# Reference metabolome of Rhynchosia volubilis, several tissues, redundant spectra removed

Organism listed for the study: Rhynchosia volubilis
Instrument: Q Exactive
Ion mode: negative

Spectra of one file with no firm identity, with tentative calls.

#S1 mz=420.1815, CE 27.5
128.0356 (100, C5H6NO3-), 420.1815 (99, C17H30N3O7S- precursor), 157.0621 (61, C6H9N2O3-), 85.0408 (54, C3H5N2O-), 286.1049 (41, C11H16N3O6- (C6H14OS lost)), 268.0940 (21, C11H14N3O5- (C6H16O2S lost)), 196.0729 (17, C8H10N3O3-), 87.0564 (16, C3H7N2O-), 179.0462 (16, C8H7N2O3-), 133.0695 (16, C6H13OS-), 152.0831 (11, C7H10N3O-), 402.1728 (10), 88.0406 (9, C3H6NO2-), 178.0627 (9, C8H8N3O2-), 71.0138 (9, C3H3O2-), 82.0300 (8, C4H4NO-), 135.0566 (8, C7H7N2O-), 322.0902 (6), 127.0517 (6, C5H7N2O2-), 184.0491 (6), 153.0669 (5, C7H9N2O2-), 113.0360 (5, C4H5N2O2-), 129.0390 (4), 291.1392 (4, C12H23N2O4S- (C5H7NO3 lost))
Result: C17H30N3O7S-; most likely C17H31N3O7S as [M-H]-. No structure assigned.

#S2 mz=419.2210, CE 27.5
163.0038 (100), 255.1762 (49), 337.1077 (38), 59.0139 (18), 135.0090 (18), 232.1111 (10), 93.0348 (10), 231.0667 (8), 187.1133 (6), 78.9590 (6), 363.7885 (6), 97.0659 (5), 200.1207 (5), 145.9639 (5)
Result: By mass alone: 97.0659 C6H9O-, 93.0348 C6H5O-, 59.0139 C2H3O2-.

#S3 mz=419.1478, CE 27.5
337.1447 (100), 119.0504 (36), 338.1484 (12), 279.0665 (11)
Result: No confident match or formula.

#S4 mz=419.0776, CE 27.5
295.0248 (100), 419.0784 (79, C23H15O8- precursor), 108.0218 (27, C6H4O2-•), 175.0038 (18), 131.0141 (13), 89.0034 (11), 176.9831 (11), 296.0284 (10), 123.0454 (10, C7H7O2-), 117.0347 (9, C8H5O-), 185.0246 (7), 227.0352 (7, C13H7O4- (C10H8O4 lost)), 251.0344 (7), 253.0142 (5), 223.0398 (5), 65.0033 (4, C4HO-)
Result: Tentative composition C23H15O8-.

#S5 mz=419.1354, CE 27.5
419.1349 (100, C21H23O9- precursor), 213.0922 (67, C14H13O2-), 107.0504 (24, C7H7O-), 257.0824 (10, C15H13O4- (C6H10O5 lost)), 59.0139 (10, C2H3O2-), 106.0425 (10, C7H6O-•), 211.0765 (9, C14H11O2-), 214.0960 (6), 71.0139 (6, C3H3O2-), 93.0347 (5, C6H5O-), 151.0400 (5, C8H7O3-), 101.0244 (4, C4H5O3-), 108.0217 (4), 119.0503 (3, C8H7O-), 121.0298 (3, C7H5O2-), 85.0296 (3, C4H5O2-)
Result: [M-H]- of C21H24O9; a weak lead is O=C(O)c1c(O)cccc1CCc1ccc(OC2OC(CO)C(O)C(O)C2O)cc1 or something close to it. Class: Stilbenes.
Chance of each structure for C21H24O9 [M-H]-: 64% O=C(O)c1c(O)cccc1CCc1ccc(OC2OC(CO)C(O)C(O)C2O)cc1; 36% other

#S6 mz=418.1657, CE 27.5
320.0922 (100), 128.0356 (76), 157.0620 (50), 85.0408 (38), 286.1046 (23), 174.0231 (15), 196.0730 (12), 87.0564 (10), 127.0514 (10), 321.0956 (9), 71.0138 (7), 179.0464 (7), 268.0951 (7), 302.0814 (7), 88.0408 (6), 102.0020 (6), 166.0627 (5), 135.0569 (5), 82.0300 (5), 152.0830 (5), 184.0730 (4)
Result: Candidate ion formulas, none certain: C17H28N3O7S- 0.57. If right, neutral C17H29N3O7S, [M-H]-. If C17H28N3O7S-: fragments: 320.0922 C11H18N3O6S-, 302.0814 C11H16N3O5S-, 286.1046 C11H16N3O6-, 268.0951 C11H14N3O5-, 196.0730 C8H10N3O3-, 184.0730 C7H10N3O3-, 179.0464 C8H7N2O3-, 174.0231 C6H8NO3S-, 166.0627 C7H8N3O2-, 157.0620 C6H9N2O3-, 152.0830 C7H10N3O-, 135.0569 C7H7N2O-, 128.0356 C5H6NO3-, 127.0514 C5H7N2O2-, 102.0020 C3H4NOS-, 88.0408 C3H6NO2-, 87.0564 C3H7N2O-, 85.0408 C3H5N2O-, 82.0300 C4H4NO-, 71.0138 C3H3O2-.

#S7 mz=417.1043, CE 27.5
417.1041 (100, C17H21O12- precursor), 152.0117 (96, C7H4O4-•), 108.0218 (58, C6H4O2-•), 109.0298 (25, C6H5O2-), 153.0157 (5), 241.0722 (4, C11H13O6- (C6H8O6 lost))
Result: [M-H]- of C17H22O12; a weak lead is O=C(O)c1cc(OC2OCC(O)C(O)C2OC2OCC(O)(CO)C2O)ccc1O or something close to it. Class: Organooxygen compounds.
Chance of each structure for C17H22O12 [M-H]-: 30% O=C(O)c1cc(OC2OCC(O)C(O)C2OC2OCC(O)(CO)C2O)ccc1O; 70% other

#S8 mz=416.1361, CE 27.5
61.9883 (100), 59.0139 (41, C2H3O2-), 353.1397 (13), 106.0417 (9), 66.9355 (8), 56.9185 (7)
Result: Tentative composition C21H22NO8-.
